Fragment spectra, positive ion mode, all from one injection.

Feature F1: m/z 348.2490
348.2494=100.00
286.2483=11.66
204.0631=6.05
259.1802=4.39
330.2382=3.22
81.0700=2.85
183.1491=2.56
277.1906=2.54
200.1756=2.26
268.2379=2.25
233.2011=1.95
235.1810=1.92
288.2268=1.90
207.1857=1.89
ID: Ion formula probably C16H34N3O5+. This ion alone may not settle the call. Confidence 0.74. Elutes at 2.8 min.
Peak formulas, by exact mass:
- 81.0700: C6H9+
- 183.1491: C10H19N2O+
- 200.1756: C10H22N3O+
- 207.1857: C13H23N2+
- 233.2011: C15H25N2+
- 235.1810: C14H23N2O+
- 259.1802: C16H23N2O+
- 268.2379: C15H30N3O+
- 277.1906: C16H25N2O2+
- 286.2483: C15H32N3O2+
- 288.2268: C14H30N3O3+
- 330.2382: C16H32N3O4+
- 348.2494: C16H34N3O5+ precursor

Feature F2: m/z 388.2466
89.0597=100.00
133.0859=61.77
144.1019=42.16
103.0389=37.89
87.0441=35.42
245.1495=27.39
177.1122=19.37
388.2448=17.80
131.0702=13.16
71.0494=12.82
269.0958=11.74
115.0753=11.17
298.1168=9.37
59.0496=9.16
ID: By mass alone: 103.0389 C4H7O3+, 89.0597 C4H9O2+, 87.0441 C4H7O2+, 71.0494 C4H7O+, 59.0496 C3H7O+. Often a marker: 89.0597 (polyethylene glycol unit); isomers are possible. Elutes at 2.3 min.

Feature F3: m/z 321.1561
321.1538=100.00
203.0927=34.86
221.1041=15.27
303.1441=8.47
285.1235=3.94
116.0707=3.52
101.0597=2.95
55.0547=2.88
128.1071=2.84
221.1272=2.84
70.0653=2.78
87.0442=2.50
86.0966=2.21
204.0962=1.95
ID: Formula candidates: C15H21N4O4+, score 0.74. The first would be C15H20N4O4 as [M+H]+. Assuming C15H21N4O4+: assigned ions: 303.1441 C15H19N4O3+, 221.1041 C10H13N4O2+, 203.0927 C10H11N4O+, 128.1071 C7H14NO+, 116.0707 C5H10NO2+, 101.0597 C5H9O2+, 87.0442 C4H7O2+, 86.0966 C5H12N+, 70.0653 C4H8N+, 55.0547 C4H7+. Elutes at 2.3 min.

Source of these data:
Species: Homo sapiens
Mass spectrometer: Q Exactive
Study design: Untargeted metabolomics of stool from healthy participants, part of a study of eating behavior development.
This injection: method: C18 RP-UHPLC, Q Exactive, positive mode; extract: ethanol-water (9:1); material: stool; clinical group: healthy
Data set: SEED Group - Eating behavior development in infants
